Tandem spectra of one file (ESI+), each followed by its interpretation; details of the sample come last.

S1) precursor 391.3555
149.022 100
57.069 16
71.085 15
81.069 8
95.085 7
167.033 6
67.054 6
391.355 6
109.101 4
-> Small ions: 95.085 C7H11+, 81.069 C6H9+, 71.085 C5H11+, 67.054 C5H7+, 57.069 C4H9+. Elutes at 14.1 min.

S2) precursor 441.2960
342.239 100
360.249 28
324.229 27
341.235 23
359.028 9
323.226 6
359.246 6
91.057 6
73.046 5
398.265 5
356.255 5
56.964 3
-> Best ion formula, uncertain: C26H42NaO4+. This scan alone may not settle the call. Some main peaks are unassigned, so the spectrum may be mixed. Elutes at 14.1 min.

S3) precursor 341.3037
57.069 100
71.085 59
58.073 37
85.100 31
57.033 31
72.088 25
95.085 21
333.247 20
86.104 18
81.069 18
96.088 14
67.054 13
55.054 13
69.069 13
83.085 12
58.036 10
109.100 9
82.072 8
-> Probably MG 18:0, C21H42O4, as [M+H-H2O]+. Elutes at 14.1 min.
Annotated peaks: 55.054 = C4H7+; 57.033 = C3H5O+; 57.069 = C4H9+; 67.054 = C5H7+; 69.069 = C5H9+; 71.085 = C5H11+; 81.069 = C6H9+; 83.085 = C6H11+; 85.100 = C6H13+; 95.085 = C7H11+; 109.100 = C8H13+

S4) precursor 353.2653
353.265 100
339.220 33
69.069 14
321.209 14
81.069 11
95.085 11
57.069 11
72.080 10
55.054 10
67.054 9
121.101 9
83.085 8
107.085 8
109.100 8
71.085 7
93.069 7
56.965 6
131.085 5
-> Best ion formula, uncertain: C19H38NaO4+. Elutes at 14.2 min.
Annotated peaks: 55.054 = C4H7+; 57.069 = C4H9+; 67.054 = C5H7+; 69.069 = C5H9+; 71.085 = C5H11+; 81.069 = C6H9+; 83.085 = C6H11+; 93.069 = C7H9+; 95.085 = C7H11+; 107.085 = C8H11+; 109.100 = C8H13+; 121.101 = C9H13+; 131.085 = C10H11+; 353.265 = precursor

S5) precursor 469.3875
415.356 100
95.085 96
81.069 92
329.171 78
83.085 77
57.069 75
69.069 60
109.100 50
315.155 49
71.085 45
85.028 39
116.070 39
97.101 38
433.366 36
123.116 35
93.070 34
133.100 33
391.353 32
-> Neutral losses: 2 H2O to 433.366, 3 H2O to 415.356. Small ions: 133.100 C10H13+, 123.116 C9H15+, 116.070 C5H10NO2+, 109.100 C8H13+, 97.101 C7H13+, 95.085 C7H11+, 93.070 C7H9+, 85.028 C4H5O2+, 83.085 C6H11+, 81.069 C6H9+, 71.085 C5H11+, 69.069 C5H9+, 57.069 C4H9+. Elutes at 14.2 min.

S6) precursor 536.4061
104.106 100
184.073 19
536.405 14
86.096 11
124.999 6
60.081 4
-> Probably LPC O-20:1, C28H58NO6P, as [M+H]+. Elutes at 14.2 min.
Annotated peaks: 60.081 = C3H10N+; 86.096 = C5H12N+; 104.106 = C5H14NO+; 124.999 = C2H6O4P+; 184.073 = C5H15NO4P+; 536.405 = precursor

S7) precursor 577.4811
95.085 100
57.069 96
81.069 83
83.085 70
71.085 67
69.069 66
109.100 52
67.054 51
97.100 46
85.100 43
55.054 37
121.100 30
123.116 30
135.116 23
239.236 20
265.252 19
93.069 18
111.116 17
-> Best ion formula, uncertain: C36H65O5+. Elutes at 14.2 min.
Annotated peaks: 55.054 = C4H7+; 57.069 = C4H9+; 67.054 = C5H7+; 69.069 = C5H9+; 71.085 = C5H11+; 81.069 = C6H9+; 83.085 = C6H11+; 85.100 = C6H13+; 93.069 = C7H9+; 95.085 = C7H11+; 97.100 = C7H13+; 109.100 = C8H13+; 111.116 = C8H15+; 121.100 = C9H13+; 123.116 = C9H15+; 135.116 = C10H15+; 239.236 = C16H31O+; 265.252 = C18H33O+

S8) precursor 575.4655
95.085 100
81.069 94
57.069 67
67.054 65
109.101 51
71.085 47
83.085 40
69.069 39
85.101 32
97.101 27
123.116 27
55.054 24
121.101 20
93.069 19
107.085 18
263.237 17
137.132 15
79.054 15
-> Best ion formula, uncertain: C36H63O5+. Elutes at 14.2 min.
Annotated peaks: 55.054 = C4H7+; 57.069 = C4H9+; 67.054 = C5H7+; 69.069 = C5H9+; 71.085 = C5H11+; 79.054 = C6H7+; 81.069 = C6H9+; 83.085 = C6H11+; 85.101 = C6H13+; 93.069 = C7H9+; 95.085 = C7H11+; 97.101 = C7H13+; 107.085 = C8H11+; 109.101 = C8H13+; 121.101 = C9H13+; 123.116 = C9H15+; 137.132 = C10H17+

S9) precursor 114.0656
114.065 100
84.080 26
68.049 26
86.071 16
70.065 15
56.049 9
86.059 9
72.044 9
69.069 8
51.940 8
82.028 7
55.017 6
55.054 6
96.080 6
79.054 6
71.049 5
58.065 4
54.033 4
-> C4H8N3O+; most likely C4H7N3O as [M+H]+. No structure assigned. Elutes at 14.2 min.

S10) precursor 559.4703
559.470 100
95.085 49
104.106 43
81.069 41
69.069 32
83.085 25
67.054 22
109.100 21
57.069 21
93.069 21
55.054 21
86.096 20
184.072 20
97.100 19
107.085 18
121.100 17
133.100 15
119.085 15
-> Small ions: 133.100 C10H13+, 121.100 C9H13+, 119.085 C9H11+, 109.100 C8H13+, 107.085 C8H11+, 104.106 C5H14NO+, 97.100 C7H13+, 95.085 C7H11+, 93.069 C7H9+, 86.096 C5H12N+, 83.085 C6H11+, 81.069 C6H9+, 69.069 C5H9+, 67.054 C5H7+, 57.069 C4H9+, 55.054 C4H7+. Elutes at 14.2 min.

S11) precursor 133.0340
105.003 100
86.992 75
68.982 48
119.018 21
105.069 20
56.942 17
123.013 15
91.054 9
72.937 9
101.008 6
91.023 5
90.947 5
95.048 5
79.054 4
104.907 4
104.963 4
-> Reads as magnesium adduct ion (MgC3H9O4+). Elutes at 14.2 min.

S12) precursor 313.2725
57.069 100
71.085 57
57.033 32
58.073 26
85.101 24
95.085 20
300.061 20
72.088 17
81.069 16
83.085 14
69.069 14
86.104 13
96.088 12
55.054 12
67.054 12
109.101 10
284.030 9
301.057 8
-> A weak lead: MG 16:0, C19H38O4, [M+H-H2O]+. Elutes at 14.2 min.
Annotated peaks: 55.054 = C4H7+; 57.033 = C3H5O+; 57.069 = C4H9+; 67.054 = C5H7+; 69.069 = C5H9+; 71.085 = C5H11+; 81.069 = C6H9+; 83.085 = C6H11+; 85.101 = C6H13+; 95.085 = C7H11+; 109.101 = C8H13+

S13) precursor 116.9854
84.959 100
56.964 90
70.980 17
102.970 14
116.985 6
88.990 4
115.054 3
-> Reads as inorganic or metal-containing ion. Elutes at 14.2 min.

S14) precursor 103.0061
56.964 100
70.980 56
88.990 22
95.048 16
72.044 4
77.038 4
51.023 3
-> Reads as calcium adduct ion (CaC2H7O2+). Elutes at 14.2 min.

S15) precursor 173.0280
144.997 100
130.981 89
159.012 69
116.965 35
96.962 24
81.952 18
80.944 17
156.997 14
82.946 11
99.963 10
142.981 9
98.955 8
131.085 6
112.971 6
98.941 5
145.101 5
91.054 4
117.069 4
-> Reads as inorganic or metal-containing ion. This scan alone may not settle the call. Elutes at 14.2 min.

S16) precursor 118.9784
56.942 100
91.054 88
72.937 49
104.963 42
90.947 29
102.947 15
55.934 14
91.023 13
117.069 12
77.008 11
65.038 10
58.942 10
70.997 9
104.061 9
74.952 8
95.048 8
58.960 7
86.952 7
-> Reads as iron adduct ion (FeC2H7O2+). Elutes at 14.2 min.

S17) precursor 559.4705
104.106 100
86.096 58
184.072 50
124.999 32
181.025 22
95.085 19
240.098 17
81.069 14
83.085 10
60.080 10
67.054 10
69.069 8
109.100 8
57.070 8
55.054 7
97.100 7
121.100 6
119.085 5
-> Small ions: 121.100 C9H13+, 119.085 C9H11+, 109.100 C8H13+, 104.106 C5H14NO+, 97.100 C7H13+, 95.085 C7H11+, 86.096 C5H12N+, 83.085 C6H11+, 81.069 C6H9+, 69.069 C5H9+, 67.054 C5H7+, 60.080 C3H10N+, 57.070 C4H9+, 55.054 C4H7+. Elutes at 14.2 min.

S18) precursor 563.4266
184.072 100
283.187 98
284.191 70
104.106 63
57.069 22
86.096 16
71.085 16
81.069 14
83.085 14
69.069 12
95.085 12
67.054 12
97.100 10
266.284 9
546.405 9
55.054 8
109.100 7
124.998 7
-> Small ions: 109.100 C8H13+, 104.106 C5H14NO+, 97.100 C7H13+, 95.085 C7H11+, 86.096 C5H12N+, 83.085 C6H11+, 81.069 C6H9+, 71.085 C5H11+, 69.069 C5H9+, 67.054 C5H7+, 57.069 C4H9+, 55.054 C4H7+. Elutes at 14.2 min.

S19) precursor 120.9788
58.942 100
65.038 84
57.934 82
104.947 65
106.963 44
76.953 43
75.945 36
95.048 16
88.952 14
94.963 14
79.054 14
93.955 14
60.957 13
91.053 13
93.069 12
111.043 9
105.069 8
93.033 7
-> Reads as inorganic or metal-containing ion. Elutes at 14.2 min.

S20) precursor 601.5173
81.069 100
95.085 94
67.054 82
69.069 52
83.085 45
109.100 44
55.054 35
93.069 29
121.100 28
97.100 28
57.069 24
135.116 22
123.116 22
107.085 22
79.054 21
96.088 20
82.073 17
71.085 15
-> C39H69O4+; most likely C39H70O5 as [M+H-H2O]+. No structure assigned. Likely class: Glycerolipids. Elutes at 14.2 min.
Annotated peaks: 55.054 = C4H7+; 57.069 = C4H9+; 67.054 = C5H7+; 69.069 = C5H9+; 71.085 = C5H11+; 79.054 = C6H7+; 81.069 = C6H9+; 83.085 = C6H11+; 93.069 = C7H9+; 95.085 = C7H11+; 97.100 = C7H13+; 107.085 = C8H11+; 109.100 = C8H13+; 121.100 = C9H13+; 123.116 = C9H15+; 135.116 = C10H15+

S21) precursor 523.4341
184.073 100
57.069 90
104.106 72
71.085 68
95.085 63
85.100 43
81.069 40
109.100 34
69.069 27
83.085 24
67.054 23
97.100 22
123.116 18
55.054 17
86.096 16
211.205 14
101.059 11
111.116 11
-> Small ions: 123.116 C9H15+, 111.116 C8H15+, 109.100 C8H13+, 104.106 C5H14NO+, 101.059 C5H9O2+, 97.100 C7H13+, 95.085 C7H11+, 86.096 C5H12N+, 85.100 C6H13+, 83.085 C6H11+, 81.069 C6H9+, 71.085 C5H11+, 69.069 C5H9+, 67.054 C5H7+, 57.069 C4H9+, 55.054 C4H7+. Elutes at 14.2 min.

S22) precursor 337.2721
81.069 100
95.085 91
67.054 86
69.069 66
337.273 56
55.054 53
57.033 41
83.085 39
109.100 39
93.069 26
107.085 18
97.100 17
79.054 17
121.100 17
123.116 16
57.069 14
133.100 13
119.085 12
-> Probably MG 18:2, C21H38O4, as [M+H-H2O]+. Elutes at 14.2 min.
Annotated peaks: 55.054 = C4H7+; 57.033 = C3H5O+; 57.069 = C4H9+; 67.054 = C5H7+; 69.069 = C5H9+; 79.054 = C6H7+; 81.069 = C6H9+; 83.085 = C6H11+; 93.069 = C7H9+; 95.085 = C7H11+; 97.100 = C7H13+; 107.085 = C8H11+; 109.100 = C8H13+; 119.085 = C9H11+; 121.100 = C9H13+; 123.116 = C9H15+; 133.100 = C10H13+; 337.273 = precursor

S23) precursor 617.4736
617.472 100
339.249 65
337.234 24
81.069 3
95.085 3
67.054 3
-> Best ion formula, uncertain: C36H66NaO6+. This ion alone may not settle the call. Elutes at 14.2 min.
Annotated peaks: 81.069 = C6H9+; 95.085 = C7H11+; 337.234 = C18H34NaO4+; 339.249 = C18H36NaO4+; 617.472 = precursor

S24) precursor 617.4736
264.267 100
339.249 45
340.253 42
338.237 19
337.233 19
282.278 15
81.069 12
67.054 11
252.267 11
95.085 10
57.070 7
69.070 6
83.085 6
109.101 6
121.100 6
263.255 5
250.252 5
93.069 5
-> Best ion formula, uncertain: C36H66NaO6+. This ion alone may not settle the call. Some main peaks are unassigned, so the spectrum may be mixed. Elutes at 14.2 min.

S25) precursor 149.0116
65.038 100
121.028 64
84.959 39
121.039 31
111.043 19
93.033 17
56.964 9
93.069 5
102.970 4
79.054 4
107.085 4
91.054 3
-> Reads as calcium adduct ion (CaC3H9O4+). This scan alone may not settle the call. Elutes at 14.2 min.

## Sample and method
Species: Homo sapiens
Instrument: Orbitrap Fusion Lumos
Preparation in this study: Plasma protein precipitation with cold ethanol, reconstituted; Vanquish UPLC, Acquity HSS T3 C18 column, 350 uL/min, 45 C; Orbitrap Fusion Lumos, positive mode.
This injection: extract: cold ethanol protein precipitation; material: plasma (NIST SRM 1950); method: C18 HSS T3, positive mode
Data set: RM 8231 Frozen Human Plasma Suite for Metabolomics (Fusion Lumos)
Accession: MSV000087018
